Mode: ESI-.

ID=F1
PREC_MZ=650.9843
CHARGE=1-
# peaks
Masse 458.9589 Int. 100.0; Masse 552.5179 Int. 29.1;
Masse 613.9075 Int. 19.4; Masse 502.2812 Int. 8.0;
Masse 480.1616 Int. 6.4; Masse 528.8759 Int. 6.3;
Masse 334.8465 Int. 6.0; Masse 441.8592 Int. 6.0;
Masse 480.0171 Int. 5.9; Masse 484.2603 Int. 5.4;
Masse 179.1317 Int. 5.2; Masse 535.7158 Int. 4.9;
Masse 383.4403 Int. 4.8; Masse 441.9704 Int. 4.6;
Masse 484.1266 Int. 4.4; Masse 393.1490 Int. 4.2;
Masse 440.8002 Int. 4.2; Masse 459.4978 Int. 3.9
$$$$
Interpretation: Likely inorganic or metal-containing ion. (p = 0.65). Elutes at 16.1 min. CE 35.

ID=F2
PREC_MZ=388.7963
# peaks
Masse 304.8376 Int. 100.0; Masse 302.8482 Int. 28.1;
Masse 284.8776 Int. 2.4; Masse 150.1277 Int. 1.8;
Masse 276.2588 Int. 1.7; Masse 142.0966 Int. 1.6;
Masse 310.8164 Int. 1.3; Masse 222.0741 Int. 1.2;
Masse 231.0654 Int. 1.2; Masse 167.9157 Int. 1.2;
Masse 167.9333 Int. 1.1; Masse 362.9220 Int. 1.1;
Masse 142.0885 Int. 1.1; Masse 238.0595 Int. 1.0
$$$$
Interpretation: Likely inorganic or metal-containing ion. (p = 0.65). Elutes at 11.3 min. CE 35.

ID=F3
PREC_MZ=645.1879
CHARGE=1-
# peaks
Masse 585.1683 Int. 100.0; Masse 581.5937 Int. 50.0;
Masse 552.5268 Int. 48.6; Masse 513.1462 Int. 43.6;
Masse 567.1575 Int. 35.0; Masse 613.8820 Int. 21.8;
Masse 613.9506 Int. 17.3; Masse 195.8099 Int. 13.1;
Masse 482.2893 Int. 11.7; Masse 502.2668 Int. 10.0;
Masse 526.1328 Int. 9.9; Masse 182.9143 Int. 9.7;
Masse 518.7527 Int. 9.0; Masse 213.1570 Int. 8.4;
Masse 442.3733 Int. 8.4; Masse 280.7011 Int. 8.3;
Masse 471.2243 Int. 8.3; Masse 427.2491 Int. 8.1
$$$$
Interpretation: Precursor loses C2H4O2 to 585.1683, C5H8O4 to 513.1462. No confident formula. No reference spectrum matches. Elutes at 22.3 min. CE 35.

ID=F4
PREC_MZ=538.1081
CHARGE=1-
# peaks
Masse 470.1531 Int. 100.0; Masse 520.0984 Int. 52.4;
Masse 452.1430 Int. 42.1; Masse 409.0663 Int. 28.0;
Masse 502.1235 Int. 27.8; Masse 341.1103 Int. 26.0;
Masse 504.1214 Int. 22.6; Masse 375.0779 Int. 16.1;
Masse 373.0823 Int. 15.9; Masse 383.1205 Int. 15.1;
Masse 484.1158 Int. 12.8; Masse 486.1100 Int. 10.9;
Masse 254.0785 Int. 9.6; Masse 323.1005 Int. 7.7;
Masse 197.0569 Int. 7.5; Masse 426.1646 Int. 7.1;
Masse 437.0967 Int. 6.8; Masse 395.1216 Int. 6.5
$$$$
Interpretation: Precursor loses H2O to 520.0984, H2S to 504.1214, C5H7NO3 to 409.0663. No confident formula. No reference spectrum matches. Elutes at 26.2 min. CE 35.

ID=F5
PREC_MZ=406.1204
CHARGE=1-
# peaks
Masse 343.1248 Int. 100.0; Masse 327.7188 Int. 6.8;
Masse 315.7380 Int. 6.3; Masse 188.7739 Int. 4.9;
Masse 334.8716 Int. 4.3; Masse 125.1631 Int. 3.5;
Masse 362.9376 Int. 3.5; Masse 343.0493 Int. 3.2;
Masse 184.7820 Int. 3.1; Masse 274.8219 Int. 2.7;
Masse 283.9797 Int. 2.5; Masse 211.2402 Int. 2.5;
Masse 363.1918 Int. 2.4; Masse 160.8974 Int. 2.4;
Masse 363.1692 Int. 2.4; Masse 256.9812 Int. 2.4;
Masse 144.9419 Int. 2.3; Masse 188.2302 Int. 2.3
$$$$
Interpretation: Ranked ion formulas (unconfirmed): C23H21NO4P- (score 0.25, explains 23%). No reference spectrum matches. Elutes at 12.9 min. CE 35.

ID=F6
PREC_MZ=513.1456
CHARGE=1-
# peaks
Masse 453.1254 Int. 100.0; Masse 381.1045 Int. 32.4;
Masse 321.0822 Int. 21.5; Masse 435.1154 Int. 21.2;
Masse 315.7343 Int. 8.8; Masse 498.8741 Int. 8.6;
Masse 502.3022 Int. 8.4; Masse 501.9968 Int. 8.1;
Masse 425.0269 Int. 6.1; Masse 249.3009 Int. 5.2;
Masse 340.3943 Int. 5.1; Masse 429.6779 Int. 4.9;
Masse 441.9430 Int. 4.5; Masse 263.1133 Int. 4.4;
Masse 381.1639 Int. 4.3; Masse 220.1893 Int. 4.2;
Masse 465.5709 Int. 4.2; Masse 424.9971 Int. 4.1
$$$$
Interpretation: Precursor loses C2H4O2 to 453.1254, C5H8O4 to 381.1045. Ranked ion formulas (unconfirmed): C19H29O16- (score 0.66, explains 43%). If C19H29O16-: fragments: 453.1254 C17H25O14-, 435.1154 C17H23O13-, 381.1045 C14H21O12-, 321.0822 C12H17O10-, 263.1133 C11H19O7-. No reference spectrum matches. Elutes at 25.5 min. CE 35.

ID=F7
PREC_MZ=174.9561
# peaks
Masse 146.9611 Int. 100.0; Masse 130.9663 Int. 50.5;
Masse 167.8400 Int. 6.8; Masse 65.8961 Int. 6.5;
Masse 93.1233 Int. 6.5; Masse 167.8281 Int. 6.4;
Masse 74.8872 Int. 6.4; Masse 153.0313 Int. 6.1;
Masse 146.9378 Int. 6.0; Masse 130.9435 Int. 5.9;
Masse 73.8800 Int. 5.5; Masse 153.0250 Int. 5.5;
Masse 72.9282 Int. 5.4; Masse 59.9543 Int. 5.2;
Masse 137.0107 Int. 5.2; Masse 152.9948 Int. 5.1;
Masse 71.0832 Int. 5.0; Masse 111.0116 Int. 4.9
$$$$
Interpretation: Precursor loses CO to 146.9611, CO2 to 130.9663. No confident formula. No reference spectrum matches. Elutes at 10.7 min. CE 35.

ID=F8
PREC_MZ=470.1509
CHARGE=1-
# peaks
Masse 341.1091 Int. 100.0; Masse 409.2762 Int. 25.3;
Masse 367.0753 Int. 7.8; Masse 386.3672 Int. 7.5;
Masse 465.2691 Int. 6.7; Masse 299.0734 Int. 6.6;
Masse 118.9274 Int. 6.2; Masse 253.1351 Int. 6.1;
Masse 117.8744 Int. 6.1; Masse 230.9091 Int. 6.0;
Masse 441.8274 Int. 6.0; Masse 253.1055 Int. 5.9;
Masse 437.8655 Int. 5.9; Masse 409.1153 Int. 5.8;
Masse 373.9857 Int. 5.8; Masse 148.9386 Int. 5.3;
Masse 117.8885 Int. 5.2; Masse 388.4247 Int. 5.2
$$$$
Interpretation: Tentative composition C17H28NO14-. (p = 0.57). Elutes at 22.6 min. CE 35.
Peak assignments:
341.1091 C12H21O11-

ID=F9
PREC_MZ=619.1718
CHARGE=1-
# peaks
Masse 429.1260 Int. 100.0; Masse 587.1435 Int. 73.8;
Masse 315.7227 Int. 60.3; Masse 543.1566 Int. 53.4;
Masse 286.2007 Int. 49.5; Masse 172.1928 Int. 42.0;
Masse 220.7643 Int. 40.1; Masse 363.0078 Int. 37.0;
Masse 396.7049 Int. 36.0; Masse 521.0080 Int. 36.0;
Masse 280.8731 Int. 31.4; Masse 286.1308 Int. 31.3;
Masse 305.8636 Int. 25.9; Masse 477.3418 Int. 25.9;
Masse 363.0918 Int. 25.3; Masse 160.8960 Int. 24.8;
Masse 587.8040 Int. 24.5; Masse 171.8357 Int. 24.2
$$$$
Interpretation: Tentative composition C22H35O20-. Much of the strong signal is not assigned to this ion. Elutes at 21.0 min. CE 35.

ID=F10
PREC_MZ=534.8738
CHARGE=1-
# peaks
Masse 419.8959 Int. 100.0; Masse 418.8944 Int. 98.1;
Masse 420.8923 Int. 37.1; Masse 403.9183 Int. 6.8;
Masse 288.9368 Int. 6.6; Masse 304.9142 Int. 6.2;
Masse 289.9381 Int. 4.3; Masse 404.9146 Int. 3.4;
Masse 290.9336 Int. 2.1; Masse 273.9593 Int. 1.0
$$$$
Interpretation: Likely inorganic or metal-containing ion. (p = 0.65). Elutes at 10.1 min. CE 35.

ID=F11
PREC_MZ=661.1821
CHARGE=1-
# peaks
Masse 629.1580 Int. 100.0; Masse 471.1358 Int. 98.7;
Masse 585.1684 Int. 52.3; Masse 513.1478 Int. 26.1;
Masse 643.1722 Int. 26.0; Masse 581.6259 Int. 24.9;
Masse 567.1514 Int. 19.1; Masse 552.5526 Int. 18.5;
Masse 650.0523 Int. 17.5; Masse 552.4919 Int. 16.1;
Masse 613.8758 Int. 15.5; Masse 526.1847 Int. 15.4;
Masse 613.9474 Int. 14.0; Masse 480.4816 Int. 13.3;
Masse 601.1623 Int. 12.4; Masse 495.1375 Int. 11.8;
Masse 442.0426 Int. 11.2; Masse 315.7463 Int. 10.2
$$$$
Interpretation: Precursor loses H2O to 643.1722, CH4O to 629.1580, C2H4O2 to 601.1623. No confident formula. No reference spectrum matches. Elutes at 21.6 min. CE 35.

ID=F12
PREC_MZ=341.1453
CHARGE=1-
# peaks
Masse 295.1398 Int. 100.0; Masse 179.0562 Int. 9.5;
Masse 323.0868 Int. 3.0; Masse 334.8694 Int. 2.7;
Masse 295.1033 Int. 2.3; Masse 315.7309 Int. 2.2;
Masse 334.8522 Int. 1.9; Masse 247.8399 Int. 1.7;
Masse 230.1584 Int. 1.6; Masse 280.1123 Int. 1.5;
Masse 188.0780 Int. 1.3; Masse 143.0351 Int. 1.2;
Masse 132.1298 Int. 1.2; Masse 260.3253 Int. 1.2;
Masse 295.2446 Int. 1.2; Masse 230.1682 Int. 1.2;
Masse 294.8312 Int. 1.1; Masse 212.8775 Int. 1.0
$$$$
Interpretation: Tentative composition C13H25O10-. (p = 0.68). Elutes at 25.5 min. CE 35.
Peak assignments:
179.0562 C6H11O6-
295.1398 C12H23O8- loss of CH2O2

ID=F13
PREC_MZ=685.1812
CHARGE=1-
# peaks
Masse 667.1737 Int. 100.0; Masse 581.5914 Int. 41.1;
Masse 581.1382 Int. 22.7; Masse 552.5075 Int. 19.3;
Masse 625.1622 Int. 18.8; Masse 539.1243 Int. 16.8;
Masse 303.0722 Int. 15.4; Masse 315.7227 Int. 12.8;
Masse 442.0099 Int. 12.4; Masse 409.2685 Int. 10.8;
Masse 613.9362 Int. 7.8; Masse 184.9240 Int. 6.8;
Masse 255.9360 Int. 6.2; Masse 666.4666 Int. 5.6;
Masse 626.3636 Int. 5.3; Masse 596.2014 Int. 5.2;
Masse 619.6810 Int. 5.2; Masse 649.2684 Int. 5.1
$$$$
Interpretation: Precursor loses C2H4O2 to 625.1622, C6H10O4 to 539.1243. No confident formula. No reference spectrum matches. Elutes at 21.9 min. CE 35.

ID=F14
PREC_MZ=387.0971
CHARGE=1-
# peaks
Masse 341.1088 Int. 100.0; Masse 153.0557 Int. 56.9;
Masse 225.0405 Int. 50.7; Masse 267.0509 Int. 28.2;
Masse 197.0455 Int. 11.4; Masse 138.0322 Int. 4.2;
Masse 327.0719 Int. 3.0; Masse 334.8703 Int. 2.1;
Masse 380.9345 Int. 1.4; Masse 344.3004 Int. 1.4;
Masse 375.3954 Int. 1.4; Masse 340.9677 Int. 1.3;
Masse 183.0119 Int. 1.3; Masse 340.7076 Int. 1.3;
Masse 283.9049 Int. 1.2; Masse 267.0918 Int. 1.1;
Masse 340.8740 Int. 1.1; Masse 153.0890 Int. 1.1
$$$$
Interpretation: Ranked ion formulas (unconfirmed): C13H23O11S- (score 0.68, explains 74%); C14H19N4O7S- (score 0.20, explains 74%). If C13H23O11S-: peaks explained: 341.1088 C12H21O11-, 267.0509 C12H11O7-, 225.0405 C10H9O6-, 197.0455 C9H9O5-, 153.0557 C8H9O3-. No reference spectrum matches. Elutes at 23.5 min. CE 35.

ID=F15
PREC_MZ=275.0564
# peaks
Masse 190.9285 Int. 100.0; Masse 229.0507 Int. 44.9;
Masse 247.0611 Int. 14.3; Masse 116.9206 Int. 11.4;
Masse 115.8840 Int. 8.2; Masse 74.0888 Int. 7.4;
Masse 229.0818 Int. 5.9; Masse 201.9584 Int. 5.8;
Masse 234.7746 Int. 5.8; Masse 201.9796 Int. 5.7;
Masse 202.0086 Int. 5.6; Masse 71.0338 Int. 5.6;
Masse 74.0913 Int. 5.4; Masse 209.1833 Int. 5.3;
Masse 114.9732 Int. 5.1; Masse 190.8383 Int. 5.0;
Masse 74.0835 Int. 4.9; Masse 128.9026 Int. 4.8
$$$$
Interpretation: Precursor loses CO to 247.0611, CH2O2 to 229.0507. No confident formula. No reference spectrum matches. Elutes at 10.6 min. CE 35.

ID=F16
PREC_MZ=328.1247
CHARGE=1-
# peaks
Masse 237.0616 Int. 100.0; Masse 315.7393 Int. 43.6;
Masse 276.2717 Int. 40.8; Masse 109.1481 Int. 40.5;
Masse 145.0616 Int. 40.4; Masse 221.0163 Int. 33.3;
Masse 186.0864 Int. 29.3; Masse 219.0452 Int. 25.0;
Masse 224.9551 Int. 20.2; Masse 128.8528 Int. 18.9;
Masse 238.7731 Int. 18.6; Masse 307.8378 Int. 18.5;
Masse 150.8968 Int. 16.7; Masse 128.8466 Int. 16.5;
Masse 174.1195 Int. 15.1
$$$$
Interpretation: Precursor loses C3H9NO2 to 237.0616. No confident formula. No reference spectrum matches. Elutes at 12.5 min. CE 35.

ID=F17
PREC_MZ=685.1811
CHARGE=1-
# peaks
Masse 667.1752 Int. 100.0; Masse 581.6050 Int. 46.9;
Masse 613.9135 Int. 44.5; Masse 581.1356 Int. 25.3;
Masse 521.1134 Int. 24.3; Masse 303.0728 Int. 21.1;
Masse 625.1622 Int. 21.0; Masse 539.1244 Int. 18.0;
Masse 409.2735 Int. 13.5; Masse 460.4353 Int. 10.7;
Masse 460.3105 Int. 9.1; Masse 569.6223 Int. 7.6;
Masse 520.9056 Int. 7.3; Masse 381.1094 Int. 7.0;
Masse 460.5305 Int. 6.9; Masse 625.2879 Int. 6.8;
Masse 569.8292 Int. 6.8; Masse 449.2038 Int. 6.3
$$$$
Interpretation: Precursor loses C2H4O2 to 625.1622, C6H10O4 to 539.1244. No confident formula. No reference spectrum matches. Elutes at 22.8 min. CE 35.

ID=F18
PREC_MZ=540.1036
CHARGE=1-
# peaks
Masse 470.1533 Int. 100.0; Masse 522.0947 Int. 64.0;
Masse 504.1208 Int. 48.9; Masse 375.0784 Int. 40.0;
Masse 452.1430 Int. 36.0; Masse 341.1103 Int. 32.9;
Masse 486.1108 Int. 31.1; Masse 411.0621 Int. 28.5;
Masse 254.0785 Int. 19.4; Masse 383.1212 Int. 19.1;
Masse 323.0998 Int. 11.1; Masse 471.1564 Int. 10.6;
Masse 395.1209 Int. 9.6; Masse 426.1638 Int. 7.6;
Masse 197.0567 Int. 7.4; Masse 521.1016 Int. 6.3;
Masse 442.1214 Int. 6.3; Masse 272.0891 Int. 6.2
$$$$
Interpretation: Precursor loses H2O to 522.0947, C5H7NO3 to 411.0621. No confident formula. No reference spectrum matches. Elutes at 26.1 min. CE 35.

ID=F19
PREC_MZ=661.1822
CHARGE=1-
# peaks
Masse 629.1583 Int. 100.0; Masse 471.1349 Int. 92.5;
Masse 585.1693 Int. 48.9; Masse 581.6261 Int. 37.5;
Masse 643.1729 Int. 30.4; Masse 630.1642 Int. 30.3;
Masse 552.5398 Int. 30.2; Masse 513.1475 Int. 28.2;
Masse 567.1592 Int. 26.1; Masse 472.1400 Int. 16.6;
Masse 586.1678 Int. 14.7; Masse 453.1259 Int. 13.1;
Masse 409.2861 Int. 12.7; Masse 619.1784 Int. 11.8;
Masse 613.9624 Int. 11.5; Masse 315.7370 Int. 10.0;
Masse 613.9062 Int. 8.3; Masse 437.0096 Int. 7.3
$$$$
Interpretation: Precursor loses H2O to 643.1729, CH4O to 629.1583. No confident formula. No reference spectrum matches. Elutes at 22.1 min. CE 35.

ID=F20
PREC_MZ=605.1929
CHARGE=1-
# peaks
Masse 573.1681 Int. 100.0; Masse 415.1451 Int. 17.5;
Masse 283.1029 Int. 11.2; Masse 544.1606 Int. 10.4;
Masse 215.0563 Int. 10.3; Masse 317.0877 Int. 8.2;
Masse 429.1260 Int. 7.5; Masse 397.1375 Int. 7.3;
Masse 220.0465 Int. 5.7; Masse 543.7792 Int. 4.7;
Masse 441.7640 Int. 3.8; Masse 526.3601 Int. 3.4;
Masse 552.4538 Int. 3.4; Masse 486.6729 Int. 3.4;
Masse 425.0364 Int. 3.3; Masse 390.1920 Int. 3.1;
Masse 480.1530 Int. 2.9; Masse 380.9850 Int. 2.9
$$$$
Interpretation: Tentative composition C22H37O19-. (p = 0.54). Elutes at 14.3 min. CE 35.
Peak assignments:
215.0563 C9H11O6-
283.1029 C10H19O9-
317.0877 C13H17O9-
415.1451 C15H27O13-
429.1260 C15H25O14-
573.1681 C21H33O18- loss of CH4O

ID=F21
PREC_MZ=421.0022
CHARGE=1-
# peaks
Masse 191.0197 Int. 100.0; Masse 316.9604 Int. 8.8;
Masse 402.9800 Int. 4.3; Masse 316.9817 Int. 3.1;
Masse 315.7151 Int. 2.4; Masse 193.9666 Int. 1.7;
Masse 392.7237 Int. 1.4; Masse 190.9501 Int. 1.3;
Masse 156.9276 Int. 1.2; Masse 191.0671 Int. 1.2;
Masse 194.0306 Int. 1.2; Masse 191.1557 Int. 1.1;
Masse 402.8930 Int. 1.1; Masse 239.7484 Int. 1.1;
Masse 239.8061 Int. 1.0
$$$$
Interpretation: Ranked ion formulas (unconfirmed): C13H13N2O10S2- (score 0.09, explains 59%). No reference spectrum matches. Elutes at 16.6 min. CE 35.

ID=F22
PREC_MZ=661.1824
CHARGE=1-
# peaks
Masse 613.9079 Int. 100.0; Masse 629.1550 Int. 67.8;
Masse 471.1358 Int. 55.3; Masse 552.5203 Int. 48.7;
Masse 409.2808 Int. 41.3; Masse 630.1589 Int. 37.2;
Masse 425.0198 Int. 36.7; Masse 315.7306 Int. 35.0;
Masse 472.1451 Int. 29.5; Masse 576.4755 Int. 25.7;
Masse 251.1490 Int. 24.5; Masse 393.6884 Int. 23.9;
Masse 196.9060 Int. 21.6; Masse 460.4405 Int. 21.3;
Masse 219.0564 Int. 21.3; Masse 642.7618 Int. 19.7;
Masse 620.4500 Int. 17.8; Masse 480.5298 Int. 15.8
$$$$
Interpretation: Tentative composition C24H37O21-. Much of the strong signal is not assigned to this ion. Elutes at 23.1 min. CE 35.

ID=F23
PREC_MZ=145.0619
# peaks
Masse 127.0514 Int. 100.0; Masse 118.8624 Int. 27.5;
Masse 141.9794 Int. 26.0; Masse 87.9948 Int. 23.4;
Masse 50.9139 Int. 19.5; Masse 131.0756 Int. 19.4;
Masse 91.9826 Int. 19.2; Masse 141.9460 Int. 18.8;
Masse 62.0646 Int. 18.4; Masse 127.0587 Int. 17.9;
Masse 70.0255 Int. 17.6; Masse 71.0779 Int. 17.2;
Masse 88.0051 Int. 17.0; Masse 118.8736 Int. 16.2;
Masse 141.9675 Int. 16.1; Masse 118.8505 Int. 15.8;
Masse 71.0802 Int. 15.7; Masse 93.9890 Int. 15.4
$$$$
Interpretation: C5H9N2O3-; most likely C5H10N2O3 as [M-H]-. No structure assigned. Much of the strong signal is not assigned to this ion. Elutes at 12.2 min. CE 35.

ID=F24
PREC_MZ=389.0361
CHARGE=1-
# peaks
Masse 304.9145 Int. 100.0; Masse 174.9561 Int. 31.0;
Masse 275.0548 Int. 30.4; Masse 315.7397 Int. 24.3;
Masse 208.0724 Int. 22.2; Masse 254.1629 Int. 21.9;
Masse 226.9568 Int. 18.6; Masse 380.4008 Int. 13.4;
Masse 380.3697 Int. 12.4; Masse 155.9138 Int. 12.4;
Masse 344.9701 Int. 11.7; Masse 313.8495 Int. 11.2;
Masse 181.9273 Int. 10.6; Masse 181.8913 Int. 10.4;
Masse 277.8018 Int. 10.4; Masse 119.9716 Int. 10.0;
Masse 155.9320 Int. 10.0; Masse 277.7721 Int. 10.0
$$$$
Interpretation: Likely inorganic or metal-containing ion. (p = 0.65). Elutes at 10.6 min. CE 35.

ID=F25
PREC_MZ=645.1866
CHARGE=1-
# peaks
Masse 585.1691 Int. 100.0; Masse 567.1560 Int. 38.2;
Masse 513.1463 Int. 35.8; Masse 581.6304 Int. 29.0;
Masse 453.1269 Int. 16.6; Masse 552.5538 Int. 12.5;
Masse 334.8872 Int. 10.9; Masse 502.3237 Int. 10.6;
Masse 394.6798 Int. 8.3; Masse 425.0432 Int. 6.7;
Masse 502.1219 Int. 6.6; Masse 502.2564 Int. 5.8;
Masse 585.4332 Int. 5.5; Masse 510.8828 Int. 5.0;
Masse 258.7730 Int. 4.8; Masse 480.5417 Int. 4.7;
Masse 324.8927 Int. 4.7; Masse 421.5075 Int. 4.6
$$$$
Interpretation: Precursor loses C5H8O4 to 513.1463. Ranked ion formulas (unconfirmed): C24H37O20- (score 0.48, explains 44%). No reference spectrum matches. Elutes at 24.8 min. CE 35.

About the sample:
Listed for the study as a whole: Petroselinum crispum, blank sample
Mass spectrometer: LTQ-FT (Thermo Fisher Scientific)
Sample: organism: Petroselinum crispum; treatment: greenhouse grown, 34S labeled; cultivar: Paramount; tissue: shoot
Study: LC-MS analysis of parsley
